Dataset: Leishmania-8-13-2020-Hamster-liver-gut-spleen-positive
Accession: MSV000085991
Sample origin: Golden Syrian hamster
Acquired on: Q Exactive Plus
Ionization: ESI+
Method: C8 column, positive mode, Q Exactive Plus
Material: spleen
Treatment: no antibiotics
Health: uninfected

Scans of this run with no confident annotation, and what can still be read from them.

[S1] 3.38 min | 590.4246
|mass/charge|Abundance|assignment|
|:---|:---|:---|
|57.0706|283|C4H9+|
|71.0861|441|C5H11+|
|85.1016|261|C6H13+|
|87.0445|151|C4H7O2+|
|89.0601|999||
|121.0650|250|C8H9O+|
|133.0860|654||
|165.0910|124|C10H13O2+|
|177.1122|264||
|247.2055|219|C17H27O+|
|291.2317|365|C19H31O2+|
|447.2577|180|C22H39O9+|
|573.3986|314|C31H57O9+|
|590.4252|125|C31H60NO9+ precursor|
Call: Tentatively CCCCCCCCCc1ccc(OCCOCCOCCOCCOCCOCCOCCOCCO)cc1 or a related isomer (C31H56O9, [M+NH4]+). Likely class: Phenol ethers.
Possible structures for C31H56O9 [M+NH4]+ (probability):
  CCCCCCCCCc1ccc(OCCOCCOCCOCCOCCOCCOCCOCCO)cc1: 0.42
  CCCCCCC(C)(C)c1ccc(OCCOCCOCCOCCOCCOCCOCCOCCO)cc1: 0.07
  CCC(C)CCC(CC)c1ccc(OCCOCCOCCOCCOCCOCCOCCOCCO)cc1: 0.03
  none of these: 0.48

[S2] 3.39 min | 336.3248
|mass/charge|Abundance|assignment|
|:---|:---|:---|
|55.0550|508|C4H7+|
|57.0705|260|C4H9+|
|67.0548|536|C5H7+|
|69.0705|859|C5H9+|
|81.0703|917|C6H9+|
|83.0860|547|C6H11+|
|95.0859|732|C7H11+|
|97.1015|364|C7H13+|
|109.1014|460|C8H13+|
|121.1013|231|C9H13+|
|123.1170|225|C9H15+|
|301.2880|399||
|319.2986|999|C22H39O+|
|336.3256|618|C22H42NO+ precursor|
Call: A weak lead: FA 22:2 amide, C22H41NO, [M+H]+.

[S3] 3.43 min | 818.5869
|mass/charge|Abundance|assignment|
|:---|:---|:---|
|60.0814|67|C3H10N+|
|71.0735|37||
|86.0968|353|C5H12N+|
|98.9844|34||
|104.1073|30||
|124.9998|250|C2H6O4P+|
|184.0732|999|C5H15NO4P+|
|818.5892|25|C44H85NO10P+ precursor|
Call: A weak lead: PC 36:2;O2, C44H84NO10P, [M+H]+.

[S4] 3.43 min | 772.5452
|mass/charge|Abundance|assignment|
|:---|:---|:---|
|60.0815|61|C3H10N+|
|71.0735|34||
|86.0968|324|C5H12N+|
|98.9845|33||
|104.1072|29||
|124.9998|216|C2H6O4P+|
|184.0732|999|C5H15NO4P+|
|772.5489|45|C42H79NO9P+ precursor|
Call: Likely the lipid PC 34:3;O (C42H78NO9P, [M+H]+).

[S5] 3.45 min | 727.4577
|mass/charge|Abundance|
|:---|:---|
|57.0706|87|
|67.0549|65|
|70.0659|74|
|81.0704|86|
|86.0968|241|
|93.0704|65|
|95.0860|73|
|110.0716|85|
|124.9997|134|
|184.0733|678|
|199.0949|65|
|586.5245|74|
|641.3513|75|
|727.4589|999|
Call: Fragments with one fitting formula: 95.0860 C7H11+, 93.0704 C7H9+, 86.0968 C5H12N+, 81.0704 C6H9+, 70.0659 C4H8N+, 67.0549 C5H7+, 57.0706 C4H9+.

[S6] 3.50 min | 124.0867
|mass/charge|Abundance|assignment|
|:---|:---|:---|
|56.0502|10|C3H6N+|
|70.8787|9||
|80.0499|27|C5H6N+|
|81.0454|13|C4H5N2+|
|81.0533|32||
|81.0701|8||
|83.0608|63|C4H7N2+|
|96.0447|65||
|96.0810|9||
|97.0479|15||
|97.0764|9|C5H9N2+|
|107.0607|28|C6H7N2+|
|112.0397|10||
|124.0870|999|C6H10N3+ precursor|
Call: Composition C6H10N3+; not identified further.

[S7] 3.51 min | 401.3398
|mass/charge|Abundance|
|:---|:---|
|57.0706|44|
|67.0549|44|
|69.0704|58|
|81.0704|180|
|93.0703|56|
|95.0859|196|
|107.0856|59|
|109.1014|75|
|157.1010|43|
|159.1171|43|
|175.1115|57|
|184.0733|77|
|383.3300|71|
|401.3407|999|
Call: Losses from the precursor: H2O to 383.3300. Fragments with one fitting formula: 159.1171 C12H15+, 157.1010 C12H13+, 109.1014 C8H13+, 107.0856 C8H11+, 95.0859 C7H11+, 93.0703 C7H9+, 81.0704 C6H9+, 69.0704 C5H9+, 67.0549 C5H7+, 57.0706 C4H9+.

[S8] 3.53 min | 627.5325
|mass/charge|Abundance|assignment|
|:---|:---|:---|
|55.0550|257|C4H7+|
|57.0706|764|C4H9+|
|67.0549|706|C5H7+|
|69.0705|263|C5H9+|
|71.0861|446|C5H11+|
|79.0547|372|C6H7+|
|81.0704|641|C6H9+|
|91.0546|783|C7H7+|
|93.0702|332|C7H9+|
|95.0859|651|C7H11+|
|105.0702|403|C8H9+|
|119.0857|292|C9H11+|
|341.3045|999|C21H41O3+|
|627.5341|977|C41H71O4+ precursor|
Call: Tentative composition C41H71O4+.
